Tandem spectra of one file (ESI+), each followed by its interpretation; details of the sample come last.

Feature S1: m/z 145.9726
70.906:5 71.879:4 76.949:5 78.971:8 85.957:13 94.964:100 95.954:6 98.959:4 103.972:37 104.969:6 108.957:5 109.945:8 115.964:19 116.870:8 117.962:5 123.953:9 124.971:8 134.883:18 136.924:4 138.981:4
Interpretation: Likely inorganic or metal-containing ion. tR 0.1 min.

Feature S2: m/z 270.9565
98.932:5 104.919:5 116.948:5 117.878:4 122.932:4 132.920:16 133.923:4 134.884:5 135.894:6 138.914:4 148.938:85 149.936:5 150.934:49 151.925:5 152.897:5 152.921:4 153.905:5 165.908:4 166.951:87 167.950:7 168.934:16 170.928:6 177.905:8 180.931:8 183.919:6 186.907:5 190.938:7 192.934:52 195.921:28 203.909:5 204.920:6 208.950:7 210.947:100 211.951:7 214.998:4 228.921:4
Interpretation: Likely inorganic or metal-containing ion. tR 0.3 min.

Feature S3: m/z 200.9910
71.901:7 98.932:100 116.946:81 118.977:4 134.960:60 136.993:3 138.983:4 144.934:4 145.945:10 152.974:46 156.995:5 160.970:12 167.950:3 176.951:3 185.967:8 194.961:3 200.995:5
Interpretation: Likely inorganic or metal-containing ion. tR 0.5 min.

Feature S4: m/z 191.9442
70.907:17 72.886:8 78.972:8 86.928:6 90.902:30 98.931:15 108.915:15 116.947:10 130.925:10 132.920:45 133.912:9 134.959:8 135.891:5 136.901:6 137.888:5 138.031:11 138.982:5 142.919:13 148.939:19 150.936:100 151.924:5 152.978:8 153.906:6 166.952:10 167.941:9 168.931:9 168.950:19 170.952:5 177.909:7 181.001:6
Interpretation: Likely inorganic or metal-containing ion. tR 0.5 min.

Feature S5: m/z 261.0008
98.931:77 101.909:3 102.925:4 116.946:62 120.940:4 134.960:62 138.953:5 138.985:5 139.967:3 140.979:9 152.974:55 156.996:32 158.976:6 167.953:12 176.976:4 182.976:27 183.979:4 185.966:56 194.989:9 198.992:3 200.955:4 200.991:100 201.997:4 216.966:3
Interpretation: Likely inorganic or metal-containing ion. tR 0.6 min.

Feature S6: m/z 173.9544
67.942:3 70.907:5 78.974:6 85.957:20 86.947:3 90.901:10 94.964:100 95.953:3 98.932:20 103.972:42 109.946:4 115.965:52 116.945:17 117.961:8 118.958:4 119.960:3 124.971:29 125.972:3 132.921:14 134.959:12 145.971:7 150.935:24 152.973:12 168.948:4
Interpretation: Likely inorganic or metal-containing ion. tR 0.6 min.

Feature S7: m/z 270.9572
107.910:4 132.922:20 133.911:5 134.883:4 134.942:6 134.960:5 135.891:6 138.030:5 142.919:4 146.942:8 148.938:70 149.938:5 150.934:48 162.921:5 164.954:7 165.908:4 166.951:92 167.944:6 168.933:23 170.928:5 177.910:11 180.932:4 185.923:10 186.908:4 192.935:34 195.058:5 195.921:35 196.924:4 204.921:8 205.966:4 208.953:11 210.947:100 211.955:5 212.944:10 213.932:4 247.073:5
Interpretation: Likely inorganic or metal-containing ion. tR 1.1 min.

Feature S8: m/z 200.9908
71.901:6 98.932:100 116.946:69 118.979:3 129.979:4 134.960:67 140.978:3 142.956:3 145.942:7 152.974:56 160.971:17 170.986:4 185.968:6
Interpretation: Likely inorganic or metal-containing ion. tR 1.1 min.

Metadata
Mass spectrometer: impact HD
This injection: run type: pooled QC
Project: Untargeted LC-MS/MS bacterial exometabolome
